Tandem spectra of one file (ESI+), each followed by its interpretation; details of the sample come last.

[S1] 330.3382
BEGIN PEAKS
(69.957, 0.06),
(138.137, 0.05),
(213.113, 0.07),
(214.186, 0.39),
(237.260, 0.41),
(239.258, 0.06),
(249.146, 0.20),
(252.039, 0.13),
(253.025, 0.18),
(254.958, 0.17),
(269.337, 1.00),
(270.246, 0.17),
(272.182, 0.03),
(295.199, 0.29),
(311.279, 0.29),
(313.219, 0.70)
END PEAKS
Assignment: Best ion formula, uncertain: C20H44NO2+. Some main peaks are unassigned, so the spectrum may be mixed. Retention 23.2 min.

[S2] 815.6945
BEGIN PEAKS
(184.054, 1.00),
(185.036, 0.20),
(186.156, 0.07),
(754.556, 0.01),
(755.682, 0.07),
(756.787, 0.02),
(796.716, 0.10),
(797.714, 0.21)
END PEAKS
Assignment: A weak lead: SM 42:2;O2, C47H93N2O6P, [M+H]+. What was isolated is the M+2 isotope of that ion. Confidence 0.56. Retention 23.4 min.

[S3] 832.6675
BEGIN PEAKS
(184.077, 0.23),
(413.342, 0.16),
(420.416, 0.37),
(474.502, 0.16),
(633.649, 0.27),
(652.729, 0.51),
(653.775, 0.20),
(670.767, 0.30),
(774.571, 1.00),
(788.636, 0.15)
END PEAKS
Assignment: Best ion formula, uncertain: C48H91NNaO8+. Another ion of the same compound would help confirm this. Retention 23.6 min.

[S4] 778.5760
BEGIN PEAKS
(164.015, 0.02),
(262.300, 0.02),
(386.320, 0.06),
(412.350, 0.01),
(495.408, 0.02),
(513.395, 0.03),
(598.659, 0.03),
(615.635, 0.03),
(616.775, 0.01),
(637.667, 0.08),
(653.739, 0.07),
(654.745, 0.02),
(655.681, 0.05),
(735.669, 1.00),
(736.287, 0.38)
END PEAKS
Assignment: Best ion formula, uncertain: C43H82NNaO7P+. A better scan would help confirm this. Some main peaks are unassigned, so the spectrum may be mixed. Retention 23.3 min.

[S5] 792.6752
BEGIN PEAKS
(252.270, 0.14) <C17H34N+>,
(253.274, 0.01),
(264.228, 0.01),
(264.270, 1.00) <C18H34N+>,
(264.319, 0.01),
(265.273, 0.11),
(266.285, 0.01),
(282.281, 0.14) <C18H36NO+>,
(283.284, 0.02),
(600.611, 0.01),
(612.611, 0.02),
(614.627, 0.04),
(615.630, 0.01),
(630.622, 0.02)
END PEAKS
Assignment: Probably HexCer 42:2;O2, C48H91NO8, as [M+H-H2O]+. Confidence 0.81. Retention 23.6 min.

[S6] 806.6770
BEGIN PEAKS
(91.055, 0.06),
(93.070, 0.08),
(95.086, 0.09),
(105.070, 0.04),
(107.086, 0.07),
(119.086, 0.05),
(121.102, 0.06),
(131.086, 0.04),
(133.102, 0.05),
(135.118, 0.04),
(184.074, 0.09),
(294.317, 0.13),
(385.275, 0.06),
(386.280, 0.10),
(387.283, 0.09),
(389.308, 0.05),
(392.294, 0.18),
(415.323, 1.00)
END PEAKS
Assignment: By mass alone: 121.102 C9H13+, 107.086 C8H11+, 95.086 C7H11+, 93.070 C7H9+, 91.055 C7H7+. Retention 23.0 min.

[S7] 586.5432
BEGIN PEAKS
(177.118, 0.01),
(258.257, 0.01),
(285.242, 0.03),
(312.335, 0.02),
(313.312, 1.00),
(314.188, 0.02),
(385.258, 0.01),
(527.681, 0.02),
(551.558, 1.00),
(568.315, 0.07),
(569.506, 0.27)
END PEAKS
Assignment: Ion formula C35H72NO5+; adduct and structure open. A better scan would help confirm this. Retention 23.4 min.

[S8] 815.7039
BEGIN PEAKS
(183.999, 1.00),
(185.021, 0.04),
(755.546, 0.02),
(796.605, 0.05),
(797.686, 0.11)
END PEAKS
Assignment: Best ion formula, uncertain: C47H96N2O6P+. Retention 23.8 min.

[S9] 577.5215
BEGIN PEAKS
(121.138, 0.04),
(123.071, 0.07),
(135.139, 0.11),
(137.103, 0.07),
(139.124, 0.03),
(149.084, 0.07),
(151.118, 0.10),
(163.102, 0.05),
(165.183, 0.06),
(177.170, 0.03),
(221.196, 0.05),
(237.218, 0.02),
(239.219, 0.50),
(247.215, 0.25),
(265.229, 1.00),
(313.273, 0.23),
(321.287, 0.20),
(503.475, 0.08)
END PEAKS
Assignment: Ion formula C37H69O4+; adduct and structure open. A better scan would help confirm this. Some main peaks are unassigned, so the spectrum may be mixed. Retention 23.4 min.

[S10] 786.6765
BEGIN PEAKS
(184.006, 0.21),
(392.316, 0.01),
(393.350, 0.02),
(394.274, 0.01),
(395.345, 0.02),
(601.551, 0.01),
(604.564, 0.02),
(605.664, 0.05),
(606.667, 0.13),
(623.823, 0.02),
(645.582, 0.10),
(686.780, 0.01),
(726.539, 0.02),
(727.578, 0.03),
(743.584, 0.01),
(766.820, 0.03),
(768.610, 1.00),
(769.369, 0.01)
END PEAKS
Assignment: Best ion formula, uncertain: C46H90NO8+. What was isolated is the M+2 isotope of that ion. Retention 23.7 min.

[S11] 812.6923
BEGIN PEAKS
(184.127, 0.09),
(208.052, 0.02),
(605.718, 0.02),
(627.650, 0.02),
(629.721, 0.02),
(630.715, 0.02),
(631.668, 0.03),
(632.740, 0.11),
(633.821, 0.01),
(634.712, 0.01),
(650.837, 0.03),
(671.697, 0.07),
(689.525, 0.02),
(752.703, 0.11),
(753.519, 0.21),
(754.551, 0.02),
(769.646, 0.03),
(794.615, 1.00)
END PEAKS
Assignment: Best ion formula, uncertain: C48H92NO8+. What was isolated is the M+2 isotope of that ion. Retention 23.7 min.

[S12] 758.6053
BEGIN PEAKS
(184.065, 0.03),
(364.282, 0.30),
(365.287, 0.40),
(366.282, 0.21) <C25H36NO+>,
(367.398, 0.02),
(368.330, 0.03),
(369.402, 0.03),
(390.291, 0.06),
(391.346, 0.08),
(392.342, 0.07),
(393.346, 0.13),
(394.360, 0.20) <C29H46+•>,
(395.360, 0.14),
(617.590, 1.00) <C41H77O3+>,
(714.625, 0.07),
(715.691, 0.02),
(739.699, 0.03),
(740.622, 0.17)
END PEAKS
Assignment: Probably PE O-38:2, C43H84NO7P, as [M+H]+. A better scan would help confirm this. Confidence 0.75. Retention 23.3 min.

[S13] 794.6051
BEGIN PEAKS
(95.086, 0.01),
(120.967, 0.02),
(121.102, 0.01),
(135.118, 0.02),
(146.983, 0.41) <C2H5NaO4P+>,
(164.009, 0.08) <C2H8NNaO4P+>,
(184.074, 0.03),
(262.255, 0.02),
(279.269, 0.02),
(307.301, 0.08) <C21H39O+>,
(417.338, 0.03),
(589.559, 0.15) <C39H73O3+>,
(611.541, 0.11),
(631.570, 0.04),
(653.551, 0.11),
(735.534, 1.00) <C41H77NaO7P+ loss of C3H9N>,
(751.528, 0.04),
(794.607, 0.36) <C44H86NNaO7P+ precursor>
END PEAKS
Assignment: A weak lead: PC O-36:2, C44H86NO7P, [M+Na]+. Confidence 0.64. Retention 23.0 min.

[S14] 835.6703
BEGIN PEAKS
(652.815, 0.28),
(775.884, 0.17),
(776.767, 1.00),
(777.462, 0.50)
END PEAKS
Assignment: Ion formula C47H93N2NaO6P+; adduct and structure open. A better scan would help confirm this. Some main peaks are unassigned, so the spectrum may be mixed. Retention 23.4 min.

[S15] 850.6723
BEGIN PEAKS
(184.002, 1.00) <C3H7NO6P+>,
(538.337, 0.03),
(577.570, 0.01),
(667.639, 0.01),
(709.709, 0.04),
(789.906, 0.04),
(790.550, 0.23),
(791.556, 0.06),
(850.663, 0.21) <C50H93NO7P+ precursor>
END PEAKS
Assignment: A weak lead: PC 42:3, C50H94NO8P, [M+H-H2O]+. Confidence 0.63. Retention 23.2 min.

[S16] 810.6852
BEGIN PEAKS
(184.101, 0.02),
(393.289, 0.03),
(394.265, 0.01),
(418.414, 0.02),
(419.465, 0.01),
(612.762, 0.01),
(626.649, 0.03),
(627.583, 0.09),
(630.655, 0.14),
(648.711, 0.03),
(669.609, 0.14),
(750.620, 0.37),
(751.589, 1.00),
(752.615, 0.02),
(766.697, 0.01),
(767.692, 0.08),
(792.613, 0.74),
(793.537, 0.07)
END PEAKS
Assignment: Best ion formula, uncertain: C48H92NO8+. A better scan would help confirm this. Retention 23.8 min.

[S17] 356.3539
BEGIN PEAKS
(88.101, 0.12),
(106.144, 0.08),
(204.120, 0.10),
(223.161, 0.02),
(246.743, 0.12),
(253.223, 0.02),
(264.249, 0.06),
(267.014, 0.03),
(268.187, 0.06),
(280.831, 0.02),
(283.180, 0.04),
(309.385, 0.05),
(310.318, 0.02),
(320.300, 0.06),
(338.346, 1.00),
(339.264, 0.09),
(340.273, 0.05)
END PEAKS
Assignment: Best ion formula, uncertain: C22H46NO2+. Retention 23.6 min.

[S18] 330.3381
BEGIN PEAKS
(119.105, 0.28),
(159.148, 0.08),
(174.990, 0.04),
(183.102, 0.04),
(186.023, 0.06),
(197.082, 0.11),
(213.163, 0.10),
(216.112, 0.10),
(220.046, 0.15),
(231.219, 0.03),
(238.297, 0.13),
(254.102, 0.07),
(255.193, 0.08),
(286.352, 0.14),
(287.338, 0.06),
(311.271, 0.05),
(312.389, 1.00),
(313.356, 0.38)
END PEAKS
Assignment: Best ion formula, uncertain: C20H44NO2+. Some main peaks are unassigned, so the spectrum may be mixed. Retention 23.6 min.

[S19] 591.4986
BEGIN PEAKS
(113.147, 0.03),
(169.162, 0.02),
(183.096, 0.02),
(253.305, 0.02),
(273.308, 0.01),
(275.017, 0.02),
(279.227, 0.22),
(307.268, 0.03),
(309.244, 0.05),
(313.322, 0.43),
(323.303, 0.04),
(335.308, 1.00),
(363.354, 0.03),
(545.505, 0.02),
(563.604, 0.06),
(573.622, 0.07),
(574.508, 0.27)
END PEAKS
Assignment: Ion formula C35H68NaO5+; adduct and structure open. Another ion of the same compound would help confirm this. Retention 23.4 min.

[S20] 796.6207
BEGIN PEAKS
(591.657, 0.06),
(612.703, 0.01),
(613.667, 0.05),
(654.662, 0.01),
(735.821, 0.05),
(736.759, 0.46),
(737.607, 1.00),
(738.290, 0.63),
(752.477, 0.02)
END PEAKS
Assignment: Best ion formula, uncertain: C44H88NNaO7P+. A better scan would help confirm this. Some main peaks are unassigned, so the spectrum may be mixed. Retention 23.0 min.

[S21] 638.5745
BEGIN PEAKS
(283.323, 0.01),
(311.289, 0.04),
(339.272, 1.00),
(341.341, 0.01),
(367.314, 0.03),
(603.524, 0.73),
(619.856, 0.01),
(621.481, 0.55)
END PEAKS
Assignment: Best ion formula, uncertain: C39H76NO5+. Some main peaks are unassigned, so the spectrum may be mixed. Retention 23.5 min.

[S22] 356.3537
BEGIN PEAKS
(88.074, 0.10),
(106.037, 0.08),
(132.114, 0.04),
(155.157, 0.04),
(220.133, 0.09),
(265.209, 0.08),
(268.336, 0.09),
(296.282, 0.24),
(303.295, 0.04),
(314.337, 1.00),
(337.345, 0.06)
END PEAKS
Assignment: Ion formula C22H46NO2+; adduct and structure open. Some main peaks are unassigned, so the spectrum may be mixed. Retention 23.2 min.

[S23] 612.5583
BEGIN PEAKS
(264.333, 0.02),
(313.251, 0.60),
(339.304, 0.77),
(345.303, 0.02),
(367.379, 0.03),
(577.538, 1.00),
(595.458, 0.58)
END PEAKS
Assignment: Best ion formula, uncertain: C37H74NO5+. Retention 23.4 min.

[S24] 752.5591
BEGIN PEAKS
(95.086, 0.12) <C7H11+>,
(97.065, 0.07) <C6H9O+>,
(97.102, 0.08) <C7H13+>,
(109.102, 0.08) <C8H13+>,
(120.967, 0.60),
(121.102, 0.09) <C9H13+>,
(135.118, 0.09) <C10H15+>,
(145.999, 0.14) <C2H6NNaO3P+>,
(164.009, 1.00) <C2H8NNaO4P+>,
(184.074, 0.08),
(279.270, 0.41) <C19H35O+>,
(386.245, 0.07) <C18H38NNaO4P+>,
(417.240, 0.09) <C19H39NaO6P+>,
(469.272, 0.28) <C23H43NaO6P+>,
(589.559, 0.32) <C39H73O3+>,
(611.541, 0.25) <C39H72NaO3+>,
(709.519, 0.93) <C39H75NaO7P+ loss of C2H5N>,
(752.561, 0.13) <C41H80NNaO7P+ precursor>
END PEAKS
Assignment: Best ion formula, uncertain: C41H80NNaO7P+. A better scan would help confirm this. Confidence 0.90. Retention 23.1 min.

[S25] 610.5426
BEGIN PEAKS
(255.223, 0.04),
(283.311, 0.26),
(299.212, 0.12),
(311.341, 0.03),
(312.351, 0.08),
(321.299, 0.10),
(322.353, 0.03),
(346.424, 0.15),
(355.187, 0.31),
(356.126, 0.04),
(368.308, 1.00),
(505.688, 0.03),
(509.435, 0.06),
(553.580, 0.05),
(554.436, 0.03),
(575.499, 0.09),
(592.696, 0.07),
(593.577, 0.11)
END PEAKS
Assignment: Ion formula C37H72NO5+; adduct and structure open. A better scan would help confirm this. Retention 23.0 min.

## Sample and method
Source: Homo sapiens
Instrument: LTQ Orbitrap Velos
This injection: material: cells; time: 48 h; treatment: viral protein NSP7 plasmid; strain: HEK293T
Study: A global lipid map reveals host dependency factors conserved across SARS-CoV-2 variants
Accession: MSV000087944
